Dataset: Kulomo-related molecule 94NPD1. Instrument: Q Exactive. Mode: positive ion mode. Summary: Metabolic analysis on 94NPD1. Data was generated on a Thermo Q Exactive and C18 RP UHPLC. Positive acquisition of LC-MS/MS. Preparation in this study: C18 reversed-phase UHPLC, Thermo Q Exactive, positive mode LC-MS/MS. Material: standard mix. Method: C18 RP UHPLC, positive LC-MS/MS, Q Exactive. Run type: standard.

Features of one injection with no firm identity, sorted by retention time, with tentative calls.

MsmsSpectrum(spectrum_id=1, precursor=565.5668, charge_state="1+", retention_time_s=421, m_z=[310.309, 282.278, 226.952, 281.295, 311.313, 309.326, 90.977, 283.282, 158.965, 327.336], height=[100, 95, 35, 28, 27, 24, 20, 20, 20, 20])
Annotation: Likely N-[2-(hexadecanoylamino)ethyl]octadecanamide, CCCCCCCCCCCCCCCCCC(=O)NCCNC(=O)CCCCCCCCCCCCCCC or a close isomer (C36H72N2O2, [M+H]+). Confidence 0.72.
Peaks: m/z 281.295 C18H37N2+ | m/z 282.278 C18H36NO+ | m/z 309.326 C20H41N2+ | m/z 310.309 C20H40NO+ | m/z 327.336 C20H43N2O+
Structure candidates for C36H72N2O2 [M+H]+, most likely first: N-[2-(hexadecanoylamino)ethyl]octadecanamide, CCCCCCCCCCCCCCCCCC(=O)NCCNC(=O)CCCCCCCCCCCCCCC, p=0.72 | other, p=0.28

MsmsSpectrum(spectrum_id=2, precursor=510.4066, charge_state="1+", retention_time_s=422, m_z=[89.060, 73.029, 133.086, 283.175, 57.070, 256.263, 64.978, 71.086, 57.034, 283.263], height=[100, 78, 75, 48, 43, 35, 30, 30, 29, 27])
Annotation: By mass alone: 89.060 C4H9O2+, 73.029 C3H5O2+, 71.086 C5H11+, 57.070 C4H9+, 57.034 C3H5O+.

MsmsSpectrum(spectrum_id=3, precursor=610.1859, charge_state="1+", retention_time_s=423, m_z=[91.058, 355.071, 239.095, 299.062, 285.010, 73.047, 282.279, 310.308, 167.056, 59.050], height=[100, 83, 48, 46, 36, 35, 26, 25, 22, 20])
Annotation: Likely siloxane background ion. Confidence 0.95.

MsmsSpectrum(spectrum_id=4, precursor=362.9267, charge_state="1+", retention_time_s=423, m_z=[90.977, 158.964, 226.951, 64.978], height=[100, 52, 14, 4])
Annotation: Probably not a sample metabolite as such: salt cluster ion, C5H5O10Na6+. Confidence 0.94.

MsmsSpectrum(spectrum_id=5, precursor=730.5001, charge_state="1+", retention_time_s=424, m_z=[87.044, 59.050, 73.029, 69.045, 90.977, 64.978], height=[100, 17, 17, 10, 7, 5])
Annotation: Tentative composition C35H72NO14+. Confidence 0.64.
Peaks: m/z 59.050 C3H7O+ | m/z 73.029 C3H5O2+ | m/z 87.044 C4H7O2+

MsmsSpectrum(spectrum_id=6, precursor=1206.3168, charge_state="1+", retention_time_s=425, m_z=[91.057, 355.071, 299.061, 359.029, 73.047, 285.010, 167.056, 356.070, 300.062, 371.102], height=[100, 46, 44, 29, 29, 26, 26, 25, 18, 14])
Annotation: Likely siloxane background ion. Confidence 0.95.

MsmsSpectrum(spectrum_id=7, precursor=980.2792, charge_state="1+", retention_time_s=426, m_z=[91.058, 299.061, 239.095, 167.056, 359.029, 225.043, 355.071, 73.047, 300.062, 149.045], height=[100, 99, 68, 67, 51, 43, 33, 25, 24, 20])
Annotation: Likely siloxane background ion. Confidence 0.95.

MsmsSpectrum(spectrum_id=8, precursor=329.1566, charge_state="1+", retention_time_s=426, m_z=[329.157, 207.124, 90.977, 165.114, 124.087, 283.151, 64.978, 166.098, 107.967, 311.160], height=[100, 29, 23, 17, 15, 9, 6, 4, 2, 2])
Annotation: Tentative composition C14H26NaO7+. Another ion of the same compound would help confirm this.

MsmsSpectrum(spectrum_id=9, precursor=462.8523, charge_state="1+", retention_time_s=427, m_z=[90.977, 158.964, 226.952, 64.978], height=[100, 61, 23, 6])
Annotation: Probably not a sample metabolite as such: salt cluster ion, C4H8O10Cl2Na6K+. Confidence 0.87.

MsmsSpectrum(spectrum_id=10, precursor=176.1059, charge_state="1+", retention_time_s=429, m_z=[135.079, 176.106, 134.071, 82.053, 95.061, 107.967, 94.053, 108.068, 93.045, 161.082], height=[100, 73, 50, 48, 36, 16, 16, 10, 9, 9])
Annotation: No annotation.

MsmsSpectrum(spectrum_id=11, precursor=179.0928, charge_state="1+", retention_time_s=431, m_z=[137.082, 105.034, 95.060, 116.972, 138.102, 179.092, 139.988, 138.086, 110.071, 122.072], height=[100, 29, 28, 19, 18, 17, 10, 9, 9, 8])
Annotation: Ion C8H11N4O+, likely [M+H]+ of C8H10N4O; structure open. Confidence 0.83.
Peaks: m/z 95.060 C5H7N2+ (loss of C3H4N2O) | m/z 110.071 C5H8N3+ (loss of C3H3NO) | m/z 122.072 C6H8N3+ (loss of C2H3NO) | m/z 137.082 C6H9N4+ (loss of C2H2O) | m/z 179.092 C8H11N4O+ precursor

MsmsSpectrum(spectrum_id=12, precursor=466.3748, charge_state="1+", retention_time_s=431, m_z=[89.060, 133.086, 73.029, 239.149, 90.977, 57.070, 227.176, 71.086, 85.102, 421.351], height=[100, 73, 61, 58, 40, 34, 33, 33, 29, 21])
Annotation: Ion C24H52NO7+, likely [M+NH4]+ of C24H48O7; structure open. Likely class: Carboxylic acids and derivatives. Confidence 0.87.
Peaks: m/z 57.070 C4H9+ | m/z 71.086 C5H11+ | m/z 73.029 C3H5O2+ | m/z 85.102 C6H13+ | m/z 239.149 C10H23O6+ | m/z 421.351 C23H49O6+ (loss of CH3NO)
Structure candidates for C24H48O7 [M+NH4]+, most likely first: CCCCCCCCCCCCCC(=O)OCCOCCOCCOCCOCCO, p=0.07 | CCCCCCCCCCCCCOCCOCCOCCOCCOCCOC=O (in silico), p=0.07 | CCCCCCCCCCCCOCCOCCOCCOCCOCCOC(C)=O, p=0.04 | other, p=0.82

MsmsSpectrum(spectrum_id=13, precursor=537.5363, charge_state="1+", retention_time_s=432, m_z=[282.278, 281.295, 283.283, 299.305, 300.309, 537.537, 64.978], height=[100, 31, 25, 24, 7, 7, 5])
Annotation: Tentatively N-[2-(hexadecanoylamino)ethyl]hexadecanamide, CCCCCCCCCCCCCCCC(=O)NCCNC(=O)CCCCCCCCCCCCCCC or a related isomer (C34H68N2O2, [M+H]+). Likely class: Fatty Acyls. Confidence 0.68.
Peaks: m/z 281.295 C18H37N2+ | m/z 282.278 C18H36NO+ | m/z 299.305 C18H39N2O+ | m/z 537.537 C34H69N2O2+ precursor
Structure candidates for C34H68N2O2 [M+H]+, most likely first: N-[2-(hexadecanoylamino)ethyl]hexadecanamide, CCCCCCCCCCCCCCCC(=O)NCCNC(=O)CCCCCCCCCCCCCCC, p=0.68 | other, p=0.32

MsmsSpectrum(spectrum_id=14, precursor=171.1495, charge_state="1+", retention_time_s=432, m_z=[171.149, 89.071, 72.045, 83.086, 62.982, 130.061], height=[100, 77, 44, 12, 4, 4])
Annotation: Ion C9H19N2O+, likely [M+H]+ of C9H18N2O; structure open. Confidence 0.89.
Peaks: m/z 72.045 C3H6NO+ (loss of C6H13N) | m/z 83.086 C6H11+ (loss of C3H8N2O) | m/z 89.071 C3H9N2O+ (loss of C6H10) | m/z 171.149 C9H19N2O+ precursor
Structure candidates for C9H18N2O [M+H]+, most likely first: 3-Cyclohexyl-1,1-dimethylurea, CN(C)C(=O)NC1CCCCC1, p=0.28 | other, p=0.72

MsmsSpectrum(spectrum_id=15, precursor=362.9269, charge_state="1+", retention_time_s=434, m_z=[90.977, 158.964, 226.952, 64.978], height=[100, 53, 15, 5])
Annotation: Probably not a sample metabolite as such: salt cluster ion, C5H5O10Na6+. Confidence 0.94.

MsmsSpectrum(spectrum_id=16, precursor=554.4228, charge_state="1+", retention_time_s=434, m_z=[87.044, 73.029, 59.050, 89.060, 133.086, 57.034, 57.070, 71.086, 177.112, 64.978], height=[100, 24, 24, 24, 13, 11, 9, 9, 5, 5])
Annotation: By mass alone: 89.060 C4H9O2+, 87.044 C4H7O2+, 73.029 C3H5O2+, 71.086 C5H11+, 59.050 C3H7O+, 57.070 C4H9+, 57.034 C3H5O+.

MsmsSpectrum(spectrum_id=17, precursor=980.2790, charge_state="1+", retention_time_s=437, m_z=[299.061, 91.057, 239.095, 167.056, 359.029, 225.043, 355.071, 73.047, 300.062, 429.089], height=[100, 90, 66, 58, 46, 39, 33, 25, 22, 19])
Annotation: Likely siloxane background ion. Confidence 0.95.

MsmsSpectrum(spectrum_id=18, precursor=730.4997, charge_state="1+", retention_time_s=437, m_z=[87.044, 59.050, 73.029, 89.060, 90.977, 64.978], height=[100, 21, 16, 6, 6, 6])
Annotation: Tentative composition C35H72NO14+. Confidence 0.64.
Peaks: m/z 59.050 C3H7O+ | m/z 73.029 C3H5O2+ | m/z 87.044 C4H7O2+ | m/z 89.060 C4H9O2+

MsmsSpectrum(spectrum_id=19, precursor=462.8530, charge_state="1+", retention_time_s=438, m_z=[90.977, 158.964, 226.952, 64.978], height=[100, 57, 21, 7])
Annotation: Probably not a sample metabolite as such: salt cluster ion, C4H8O10Cl2Na6K+. Confidence 0.87.

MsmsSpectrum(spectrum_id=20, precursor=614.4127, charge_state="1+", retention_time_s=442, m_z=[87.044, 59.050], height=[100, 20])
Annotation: Tentative composition C29H60NO12+. Confidence 0.52.
Peaks: m/z 59.050 C3H7O+ | m/z 87.044 C4H7O2+

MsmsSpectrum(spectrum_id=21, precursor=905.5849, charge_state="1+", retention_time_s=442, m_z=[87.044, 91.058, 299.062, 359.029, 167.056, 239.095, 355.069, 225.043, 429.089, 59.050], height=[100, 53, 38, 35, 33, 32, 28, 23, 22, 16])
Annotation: By mass alone: 87.044 C4H7O2+, 59.050 C3H7O+.

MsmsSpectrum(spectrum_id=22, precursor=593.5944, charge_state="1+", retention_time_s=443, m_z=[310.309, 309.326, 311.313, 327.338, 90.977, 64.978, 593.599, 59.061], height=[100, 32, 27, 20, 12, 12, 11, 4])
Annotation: Tentative composition C38H77N2O2+. The call may need more than this one scan.

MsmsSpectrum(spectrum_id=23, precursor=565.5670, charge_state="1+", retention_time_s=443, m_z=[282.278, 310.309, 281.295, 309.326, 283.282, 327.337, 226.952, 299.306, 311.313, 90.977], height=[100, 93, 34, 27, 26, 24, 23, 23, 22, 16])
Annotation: Likely N-[2-(hexadecanoylamino)ethyl]octadecanamide, CCCCCCCCCCCCCCCCCC(=O)NCCNC(=O)CCCCCCCCCCCCCCC or a close isomer (C36H72N2O2, [M+H]+). Confidence 0.72.
Peaks: m/z 281.295 C18H37N2+ | m/z 282.278 C18H36NO+ | m/z 299.306 C18H39N2O+ | m/z 309.326 C20H41N2+ | m/z 310.309 C20H40NO+ | m/z 327.337 C20H43N2O+
Structure candidates for C36H72N2O2 [M+H]+, most likely first: N-[2-(hexadecanoylamino)ethyl]octadecanamide, CCCCCCCCCCCCCCCCCC(=O)NCCNC(=O)CCCCCCCCCCCCCCC, p=0.72 | other, p=0.28

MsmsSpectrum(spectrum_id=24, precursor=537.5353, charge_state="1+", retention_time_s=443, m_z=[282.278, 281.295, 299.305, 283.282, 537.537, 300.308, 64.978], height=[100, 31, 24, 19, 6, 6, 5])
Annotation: Tentatively N-[2-(hexadecanoylamino)ethyl]hexadecanamide, CCCCCCCCCCCCCCCC(=O)NCCNC(=O)CCCCCCCCCCCCCCC or a related isomer (C34H68N2O2, [M+H]+). Likely class: Fatty Acyls. Confidence 0.68.
Peaks: m/z 281.295 C18H37N2+ | m/z 282.278 C18H36NO+ | m/z 299.305 C18H39N2O+ | m/z 537.537 C34H69N2O2+ precursor
Structure candidates for C34H68N2O2 [M+H]+, most likely first: N-[2-(hexadecanoylamino)ethyl]hexadecanamide, CCCCCCCCCCCCCCCC(=O)NCCNC(=O)CCCCCCCCCCCCCCC, p=0.68 | other, p=0.32

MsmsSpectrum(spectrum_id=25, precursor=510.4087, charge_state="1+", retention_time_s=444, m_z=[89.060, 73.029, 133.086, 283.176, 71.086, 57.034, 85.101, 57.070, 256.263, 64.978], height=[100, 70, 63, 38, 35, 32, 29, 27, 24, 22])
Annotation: By mass alone: 89.060 C4H9O2+, 85.101 C6H13+, 73.029 C3H5O2+, 71.086 C5H11+, 57.070 C4H9+, 57.034 C3H5O+.

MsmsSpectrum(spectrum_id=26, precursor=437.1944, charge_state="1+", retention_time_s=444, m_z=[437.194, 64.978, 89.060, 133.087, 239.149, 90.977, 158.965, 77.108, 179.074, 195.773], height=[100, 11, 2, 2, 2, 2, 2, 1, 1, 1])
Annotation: By mass alone: 133.087 C6H13O3+, 89.060 C4H9O2+.

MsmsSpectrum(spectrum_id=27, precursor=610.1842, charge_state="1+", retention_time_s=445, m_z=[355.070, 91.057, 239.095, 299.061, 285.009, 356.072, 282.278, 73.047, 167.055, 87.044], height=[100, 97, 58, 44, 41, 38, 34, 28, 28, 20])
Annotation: Likely siloxane background ion. Confidence 0.95.

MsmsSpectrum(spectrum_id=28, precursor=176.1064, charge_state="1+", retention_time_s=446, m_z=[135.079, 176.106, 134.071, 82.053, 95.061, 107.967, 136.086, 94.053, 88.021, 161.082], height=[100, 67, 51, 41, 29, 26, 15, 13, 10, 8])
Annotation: Tentative composition C11H14NO+. The call may need more than this one scan.

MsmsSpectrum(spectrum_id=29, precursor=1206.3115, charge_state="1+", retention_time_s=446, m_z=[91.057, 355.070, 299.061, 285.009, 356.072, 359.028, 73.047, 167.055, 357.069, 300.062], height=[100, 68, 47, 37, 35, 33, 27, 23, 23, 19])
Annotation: Likely siloxane background ion. Confidence 0.95.

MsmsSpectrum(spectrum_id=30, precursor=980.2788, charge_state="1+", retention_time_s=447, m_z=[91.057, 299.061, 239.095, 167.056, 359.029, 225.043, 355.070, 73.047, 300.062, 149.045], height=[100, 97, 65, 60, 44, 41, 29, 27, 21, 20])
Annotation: Likely siloxane background ion. Confidence 0.95.

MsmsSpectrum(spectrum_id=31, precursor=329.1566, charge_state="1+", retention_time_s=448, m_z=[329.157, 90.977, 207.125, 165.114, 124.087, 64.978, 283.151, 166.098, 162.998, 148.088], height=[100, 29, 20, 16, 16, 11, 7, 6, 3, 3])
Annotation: Tentative composition C14H26NaO7+. Another ion of the same compound would help confirm this.

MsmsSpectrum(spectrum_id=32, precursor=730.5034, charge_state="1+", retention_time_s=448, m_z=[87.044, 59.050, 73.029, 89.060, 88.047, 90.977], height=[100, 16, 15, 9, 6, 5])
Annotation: By mass alone: 89.060 C4H9O2+, 87.044 C4H7O2+, 73.029 C3H5O2+, 59.050 C3H7O+.

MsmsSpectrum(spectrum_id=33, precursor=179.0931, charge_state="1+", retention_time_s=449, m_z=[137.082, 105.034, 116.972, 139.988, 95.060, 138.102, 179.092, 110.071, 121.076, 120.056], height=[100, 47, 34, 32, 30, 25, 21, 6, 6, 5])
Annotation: Ion C8H11N4O+, likely [M+H]+ of C8H10N4O; structure open. Confidence 0.80.
Peaks: m/z 95.060 C5H7N2+ (loss of C3H4N2O) | m/z 110.071 C5H8N3+ (loss of C3H3NO) | m/z 120.056 C6H6N3+ (loss of C2H5NO) | m/z 121.076 C7H9N2+ (loss of CH2N2O) | m/z 137.082 C6H9N4+ (loss of C2H2O) | m/z 179.092 C8H11N4O+ precursor

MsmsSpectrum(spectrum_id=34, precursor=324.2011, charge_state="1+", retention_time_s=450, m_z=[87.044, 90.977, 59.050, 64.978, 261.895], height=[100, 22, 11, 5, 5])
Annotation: By mass alone: 87.044 C4H7O2+, 59.050 C3H7O+. Ranked ion formulas (unconfirmed): C14H30NO7+ (48% of fragment height).
